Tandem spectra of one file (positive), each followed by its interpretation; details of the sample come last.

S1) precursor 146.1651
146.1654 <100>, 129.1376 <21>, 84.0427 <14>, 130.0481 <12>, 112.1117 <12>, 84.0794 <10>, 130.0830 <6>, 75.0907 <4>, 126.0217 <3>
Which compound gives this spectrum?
[M+H]+ of C7H19N3, probably spermidine, NCCCCNCCCN. Retention time: 0.3 min.

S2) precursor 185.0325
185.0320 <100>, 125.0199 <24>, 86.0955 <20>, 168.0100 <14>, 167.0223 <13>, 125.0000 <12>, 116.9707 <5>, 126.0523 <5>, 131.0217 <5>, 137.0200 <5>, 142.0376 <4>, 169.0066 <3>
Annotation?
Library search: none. Formula: undetermined. Neutral losses: H2O to 167.0223, C5H8 to 116.9707. Retention time: 0.3 min.

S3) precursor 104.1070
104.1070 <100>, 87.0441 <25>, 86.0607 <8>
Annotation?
Best ion formula, uncertain: C5H14NO+. May be an in-source fragment. Retention time: 0.3 min.

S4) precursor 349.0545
137.0462 <100> [C5H5N4O+], 136.0623 <30> [C7H8N2O+•], 138.0471 <14>, 159.0267 <8>, 97.0310 <5>, 130.0501 <4>, 136.9976 <3>, 233.9884 <2>, 347.1385 <2>, 119.0347 <2>
What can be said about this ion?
Tentatively Inosine-5'-monophosphate, O=c1nc[nH]c2c1ncn2C1OC(COP(=O)(O)O)C(O)C1O (C10H13N4O8P, [M+H]+). Retention time: 0.5 min.
Possible structures for C10H13N4O8P [M+H]+ (probability): Inosine-5'-monophosphate, O=c1nc[nH]c2c1ncn2C1OC(COP(=O)(O)O)C(O)C1O: 0.65; something else: 0.35

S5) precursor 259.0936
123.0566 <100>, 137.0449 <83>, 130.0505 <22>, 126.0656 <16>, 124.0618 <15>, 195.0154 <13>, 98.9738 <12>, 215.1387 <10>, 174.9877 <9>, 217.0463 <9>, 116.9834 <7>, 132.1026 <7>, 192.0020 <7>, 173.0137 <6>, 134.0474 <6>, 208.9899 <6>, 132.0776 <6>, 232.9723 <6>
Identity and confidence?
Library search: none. Formula: undetermined. Neutral losses: C5H7NO3 to 130.0505. Low-mass fragments fit 132.1026 C6H14NO2+, 130.0505 C5H8NO3+, 126.0656 C5H8N3O+. Retention time: 0.5 min.

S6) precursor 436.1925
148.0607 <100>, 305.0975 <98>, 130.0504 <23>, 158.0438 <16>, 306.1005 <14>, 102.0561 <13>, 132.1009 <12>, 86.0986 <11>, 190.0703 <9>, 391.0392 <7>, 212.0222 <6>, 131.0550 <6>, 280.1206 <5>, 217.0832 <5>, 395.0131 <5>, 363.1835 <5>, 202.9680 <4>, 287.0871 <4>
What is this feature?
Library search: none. Formula: undetermined. Low-mass fragments fit 130.0504 C5H8NO3+, 102.0561 C4H8NO2+. Retention time: 0.6 min.

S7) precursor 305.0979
130.0497 <100> [C5H8NO3+], 84.0443 <43> [C4H6NO+], 231.0444 <35>, 148.0610 <26> [C5H10NO4+], 177.0328 <26>, 235.0201 <16> [C6H7N2O8+], 179.0477 <15>, 243.0429 <13>, 131.0471 <12>, 76.0393 <11> [C2H6NO2+], 162.0221 <10>, 185.0393 <8> [C3H9N2O7+], 102.0556 <6> [C4H8NO2+], 257.0768 <5> [C10H13N2O6+], 142.0489 <5> [C6H8NO3+], 233.0612 <4>, 276.0683 <4>, 142.0342 <4>
What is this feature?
C11H17N2O8+; most likely C11H16N2O8 as [M+H]+. No structure assigned. Retention time: 0.7 min.
Possible structures for C11H16N2O8 [M+H]+ (probability): spaglumic acid, CC(=O)NC(CC(=O)O)C(=O)NC(CCC(=O)O)C(=O)O: 0.13; CC(=O)NC(CC(=O)NC(CCC(=O)O)C(=O)O)C(=O)O: 0.08; something else: 0.79

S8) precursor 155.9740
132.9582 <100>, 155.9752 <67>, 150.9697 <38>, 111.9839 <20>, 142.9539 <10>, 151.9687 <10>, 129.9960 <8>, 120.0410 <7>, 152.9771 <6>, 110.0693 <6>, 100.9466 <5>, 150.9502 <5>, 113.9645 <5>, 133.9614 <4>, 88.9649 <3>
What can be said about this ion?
Likely inorganic or metal-containing ion. Retention time: 0.7 min.

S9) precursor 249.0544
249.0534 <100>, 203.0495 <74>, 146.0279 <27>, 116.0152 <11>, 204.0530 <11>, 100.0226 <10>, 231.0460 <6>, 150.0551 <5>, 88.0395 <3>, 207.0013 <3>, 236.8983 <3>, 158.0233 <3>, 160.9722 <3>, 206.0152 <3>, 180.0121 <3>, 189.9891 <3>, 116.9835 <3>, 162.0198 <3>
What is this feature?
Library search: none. Candidate ion formulas, none certain: C8H13N2O5S+ (score 0.43, explains 58%). Neutral losses: CH2O2 to 203.0495. Retention time: 0.8 min.

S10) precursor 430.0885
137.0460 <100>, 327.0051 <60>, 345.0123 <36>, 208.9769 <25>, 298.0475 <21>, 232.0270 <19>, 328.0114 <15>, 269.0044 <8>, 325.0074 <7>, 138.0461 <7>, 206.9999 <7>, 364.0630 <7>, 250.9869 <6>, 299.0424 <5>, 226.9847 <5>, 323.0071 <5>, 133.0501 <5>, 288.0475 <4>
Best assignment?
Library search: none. Candidate ion formulas, none certain: C20H20N3O4S2+ (score 0.26, explains 93%). Neutral losses: C5H8O4 to 298.0475. Retention time: 1.0 min.

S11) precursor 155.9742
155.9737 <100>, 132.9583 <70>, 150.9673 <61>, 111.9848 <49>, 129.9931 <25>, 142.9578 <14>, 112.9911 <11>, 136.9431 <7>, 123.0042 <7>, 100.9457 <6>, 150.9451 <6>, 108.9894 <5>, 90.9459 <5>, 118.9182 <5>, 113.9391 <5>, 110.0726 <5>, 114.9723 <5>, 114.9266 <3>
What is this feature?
Likely inorganic or metal-containing ion. Retention time: 1.2 min.

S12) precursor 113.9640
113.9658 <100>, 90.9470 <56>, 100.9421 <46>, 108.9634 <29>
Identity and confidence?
Reads as iron adduct ion (FeC2H4NO+). Retention time: 1.6 min.

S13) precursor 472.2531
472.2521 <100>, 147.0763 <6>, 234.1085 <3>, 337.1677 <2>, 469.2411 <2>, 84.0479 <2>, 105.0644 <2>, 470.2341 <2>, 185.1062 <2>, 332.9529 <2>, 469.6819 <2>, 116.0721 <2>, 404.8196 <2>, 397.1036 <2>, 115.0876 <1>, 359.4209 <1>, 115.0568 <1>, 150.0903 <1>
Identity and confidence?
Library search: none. Formula: undetermined. Low-mass fragments fit 147.0763 C5H11N2O3+, 115.0876 C5H11N2O+. Retention time: 1.6 min.

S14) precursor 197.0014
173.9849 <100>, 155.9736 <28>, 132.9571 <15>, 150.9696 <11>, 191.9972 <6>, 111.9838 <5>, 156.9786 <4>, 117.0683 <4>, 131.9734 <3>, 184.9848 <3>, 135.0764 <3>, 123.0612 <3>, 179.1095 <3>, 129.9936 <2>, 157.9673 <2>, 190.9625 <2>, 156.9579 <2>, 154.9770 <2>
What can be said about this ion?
Likely inorganic or metal-containing ion. Retention time: 1.8 min.

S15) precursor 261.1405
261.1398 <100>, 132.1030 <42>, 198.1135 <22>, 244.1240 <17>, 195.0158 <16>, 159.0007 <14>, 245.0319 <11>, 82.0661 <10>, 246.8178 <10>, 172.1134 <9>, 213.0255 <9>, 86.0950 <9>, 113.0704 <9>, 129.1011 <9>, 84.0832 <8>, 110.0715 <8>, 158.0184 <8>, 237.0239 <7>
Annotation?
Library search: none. Formula: undetermined. Low-mass fragments fit 132.1030 C6H14NO2+, 82.0661 C5H8N+. Retention time: 1.8 min.

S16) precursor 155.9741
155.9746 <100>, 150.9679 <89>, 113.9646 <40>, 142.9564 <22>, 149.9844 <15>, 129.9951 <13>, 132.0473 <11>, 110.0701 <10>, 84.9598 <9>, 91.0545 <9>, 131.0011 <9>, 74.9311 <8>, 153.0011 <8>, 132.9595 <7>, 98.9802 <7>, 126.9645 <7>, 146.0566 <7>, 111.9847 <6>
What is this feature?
Likely inorganic or metal-containing ion. Retention time: 1.9 min.

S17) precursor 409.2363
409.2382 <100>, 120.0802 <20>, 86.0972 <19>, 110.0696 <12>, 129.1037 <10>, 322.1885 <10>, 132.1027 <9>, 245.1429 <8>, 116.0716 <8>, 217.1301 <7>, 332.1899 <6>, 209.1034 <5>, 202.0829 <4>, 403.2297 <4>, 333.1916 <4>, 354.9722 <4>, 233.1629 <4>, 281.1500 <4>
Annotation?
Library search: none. Formula: undetermined. Low-mass fragments fit 132.1027 C6H14NO2+, 120.0802 C8H10N+, 116.0716 C5H10NO2+, 86.0972 C5H12N+. Retention time: 2.1 min.

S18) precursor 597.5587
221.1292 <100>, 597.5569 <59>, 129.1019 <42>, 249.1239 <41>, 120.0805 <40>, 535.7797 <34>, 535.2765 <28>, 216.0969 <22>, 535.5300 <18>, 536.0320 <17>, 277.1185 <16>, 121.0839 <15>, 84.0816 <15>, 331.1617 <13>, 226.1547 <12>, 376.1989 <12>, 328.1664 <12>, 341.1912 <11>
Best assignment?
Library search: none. Candidate ion formulas, none certain: C36H73N2O4+ (score 0.11, explains 56%). Low-mass fragments fit 120.0805 C8H10N+, 84.0816 C5H10N+. Retention time: 2.2 min.

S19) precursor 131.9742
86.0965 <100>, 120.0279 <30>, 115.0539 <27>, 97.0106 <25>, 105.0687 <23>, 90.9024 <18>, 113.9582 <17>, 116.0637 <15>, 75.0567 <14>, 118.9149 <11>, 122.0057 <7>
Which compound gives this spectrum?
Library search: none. Formula: undetermined. Retention time: 2.5 min.

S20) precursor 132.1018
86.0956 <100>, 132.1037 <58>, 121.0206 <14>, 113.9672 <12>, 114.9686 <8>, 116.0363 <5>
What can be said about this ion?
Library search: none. Candidate ion formulas, none certain: C6H14NO2+ (score 0.18, explains 45%). Neutral losses: CH2O2 to 86.0956. Low-mass fragments fit 86.0956 C5H12N+. Retention time: 3.5 min.

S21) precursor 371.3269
268.2642 <100> [C17H34NO+], 371.3300 <24> [precursor], 269.2686 <20>, 211.2180 <8> [C13H27N2+], 250.9291 <8>, 270.2720 <6>, 193.9984 <5>, 166.0553 <5>, 208.9197 <5>, 251.2091 <5>, 345.3840 <5>, 217.9396 <4>, 287.8729 <4>, 296.8155 <4>, 210.1937 <4>, 268.0580 <4>, 242.9202 <4>, 268.8343 <4>
What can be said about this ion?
Best ion formula, uncertain: C21H43N2O3+. Retention time: 3.5 min.

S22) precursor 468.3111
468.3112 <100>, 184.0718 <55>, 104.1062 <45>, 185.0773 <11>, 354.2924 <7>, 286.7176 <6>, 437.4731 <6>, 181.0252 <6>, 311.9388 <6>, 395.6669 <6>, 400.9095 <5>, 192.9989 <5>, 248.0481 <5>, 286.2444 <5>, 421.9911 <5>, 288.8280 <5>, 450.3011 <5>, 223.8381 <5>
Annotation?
Best ion formula, uncertain: C22H47NO7P+. This scan alone may not settle the call. Retention time: 3.6 min.

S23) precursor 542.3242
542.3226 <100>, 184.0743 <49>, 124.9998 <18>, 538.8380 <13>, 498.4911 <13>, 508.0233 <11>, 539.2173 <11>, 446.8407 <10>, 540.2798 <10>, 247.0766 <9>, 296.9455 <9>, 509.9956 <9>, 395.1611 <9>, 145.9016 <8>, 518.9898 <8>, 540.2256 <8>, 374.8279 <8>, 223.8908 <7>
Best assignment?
Tentatively the lipid LPC 20:5 (C28H48NO7P, [M+H]+). Retention time: 3.7 min.

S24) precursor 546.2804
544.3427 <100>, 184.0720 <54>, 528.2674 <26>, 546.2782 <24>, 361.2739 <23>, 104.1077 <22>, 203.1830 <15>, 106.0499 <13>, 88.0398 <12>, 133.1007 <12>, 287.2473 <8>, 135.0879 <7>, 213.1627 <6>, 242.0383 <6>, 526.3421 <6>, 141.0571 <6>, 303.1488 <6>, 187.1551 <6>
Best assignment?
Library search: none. Formula: undetermined. Low-mass fragments fit 133.1007 C10H13+, 106.0499 C3H8NO3+, 104.1077 C5H14NO+, 88.0398 C3H6NO2+. Retention time: 4.2 min.

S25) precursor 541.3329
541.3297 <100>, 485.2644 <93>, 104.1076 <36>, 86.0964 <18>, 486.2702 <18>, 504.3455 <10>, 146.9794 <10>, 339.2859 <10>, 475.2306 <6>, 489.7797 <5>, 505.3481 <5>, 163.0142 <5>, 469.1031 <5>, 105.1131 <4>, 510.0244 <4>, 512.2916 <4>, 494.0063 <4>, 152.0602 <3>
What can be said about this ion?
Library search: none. Formula: undetermined. Low-mass fragments fit 104.1076 C5H14NO+, 86.0964 C5H12N+. Retention time: 4.6 min.

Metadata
Source: Mus musculus
MS platform: Bruker impact HD (Q-TOF)
Time: embryonic day 15.5
Data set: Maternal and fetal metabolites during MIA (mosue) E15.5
